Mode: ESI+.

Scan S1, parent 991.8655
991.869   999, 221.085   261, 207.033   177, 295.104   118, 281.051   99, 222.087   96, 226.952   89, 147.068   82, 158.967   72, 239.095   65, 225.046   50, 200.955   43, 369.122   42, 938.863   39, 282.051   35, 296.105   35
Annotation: Reads as siloxane background ion. RT 13.8 min.

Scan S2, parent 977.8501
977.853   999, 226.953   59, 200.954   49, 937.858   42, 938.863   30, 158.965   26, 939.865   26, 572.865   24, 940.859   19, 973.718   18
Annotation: Reads as siloxane background ion. This scan alone may not settle the call. RT 13.4 min.

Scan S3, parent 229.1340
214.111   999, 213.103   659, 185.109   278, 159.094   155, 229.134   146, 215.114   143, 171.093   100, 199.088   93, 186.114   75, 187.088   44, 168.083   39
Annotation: Likely Aureusimine B, CC(C)c1ncc(Cc2ccccc2)[nH]c1=O (C14H16N2O, [M+H]+). RT 8.1 min.
Chance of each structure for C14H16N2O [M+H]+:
70% Aureusimine B, CC(C)c1ncc(Cc2ccccc2)[nH]c1=O
30% none of these
Assigned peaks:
159.094 C10H11N2+ (C4H6O lost)
171.093 C11H11N2+ (C3H6O lost)
185.109 C12H13N2+ (C2H4O lost)
187.088 C11H11N2O+ (C3H6 lost)
199.088 C12H11N2O+ (C2H6 lost)
213.103 C13H13N2O+ (CH4 lost)
229.134 precursor

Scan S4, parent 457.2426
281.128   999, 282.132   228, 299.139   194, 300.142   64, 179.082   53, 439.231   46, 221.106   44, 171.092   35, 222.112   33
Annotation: Tentative formulas, best first: C24H33N4O5+ 0.46; C29H33N2O3+ 0.17. RT 6.1 min.

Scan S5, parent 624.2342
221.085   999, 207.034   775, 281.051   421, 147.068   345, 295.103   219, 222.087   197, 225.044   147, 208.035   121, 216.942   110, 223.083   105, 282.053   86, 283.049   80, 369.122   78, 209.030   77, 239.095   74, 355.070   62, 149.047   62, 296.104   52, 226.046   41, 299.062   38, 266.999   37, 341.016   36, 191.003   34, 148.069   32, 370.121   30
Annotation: Reads as siloxane background ion. RT 15.3 min.

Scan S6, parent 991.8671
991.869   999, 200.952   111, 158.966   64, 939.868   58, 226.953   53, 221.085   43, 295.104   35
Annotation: Reads as siloxane background ion. This scan alone may not settle the call. RT 14.9 min.

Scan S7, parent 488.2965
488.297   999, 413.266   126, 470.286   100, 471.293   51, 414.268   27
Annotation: [M+Na]+ of C26H43NO6; probably glycocholic acid, CC(CCC(=O)NCC(=O)O)C1CCC2C3C(O)CC4CC(O)CCC4(C)C3CC(O)C12C or a near isomer. RT 9.8 min.
Chance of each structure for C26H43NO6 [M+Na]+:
39% glycocholic acid, CC(CCC(=O)NCC(=O)O)C1CCC2C3C(O)CC4CC(O)CCC4(C)C3CC(O)C12C
11% CC(CCC(=O)NCC(=O)O)C1CCC2C3CC(O)C4CC(O)CCC4(C)C3CC(O)C12C
5% CC(CCC(=O)NCC(=O)O)C1CCC2C3(O)CCC4CC(O)CCC4(C)C3CC(O)C12C
45% none of these
Assigned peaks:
413.266 C24H38NaO4+ (C2H5NO2 lost)
470.286 C26H41NNaO5+ (H2O lost)
488.297 precursor

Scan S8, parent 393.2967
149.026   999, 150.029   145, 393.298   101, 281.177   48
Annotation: Tentative composition C22H42NaO4+. This scan alone may not settle the call. Much of the strong signal is not assigned to this ion. RT 13.1 min.

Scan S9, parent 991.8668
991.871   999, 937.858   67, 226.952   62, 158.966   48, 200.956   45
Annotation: Reads as siloxane background ion. This scan alone may not settle the call. RT 15.5 min.

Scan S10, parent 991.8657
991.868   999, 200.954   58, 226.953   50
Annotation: Reads as siloxane background ion. This scan alone may not settle the call. RT 14.5 min.

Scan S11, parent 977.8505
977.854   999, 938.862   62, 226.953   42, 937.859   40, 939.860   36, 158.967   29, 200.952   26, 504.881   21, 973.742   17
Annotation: Reads as siloxane background ion. This scan alone may not settle the call. RT 14.1 min.

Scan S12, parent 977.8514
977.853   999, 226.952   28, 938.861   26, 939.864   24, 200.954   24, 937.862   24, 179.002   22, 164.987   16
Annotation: Reads as siloxane background ion. This scan alone may not settle the call. RT 15.4 min.

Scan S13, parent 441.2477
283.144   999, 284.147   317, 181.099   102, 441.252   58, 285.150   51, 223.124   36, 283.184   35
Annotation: Tentative formulas, best first: C24H33N4O4+ 0.18. RT 5.3 min.

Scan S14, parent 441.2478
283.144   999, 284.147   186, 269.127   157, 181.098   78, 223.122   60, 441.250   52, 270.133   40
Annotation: Tentative formulas, best first: C24H33N4O4+ 0.20. RT 5.6 min.

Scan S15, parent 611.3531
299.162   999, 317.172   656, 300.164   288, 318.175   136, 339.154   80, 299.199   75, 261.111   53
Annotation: Tentative formulas, best first: C29H56O11P+ 0.10. RT 9.3 min.

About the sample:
Organism: Streptomyces
Mass spectrometer: Bruker maXis ESI Quadrupole TOF
Material: agar culture extract
Medium: YPM agar
Extract: methanol, solid phase extraction
Keywords: Streptomyces, Insect-associated
Accession: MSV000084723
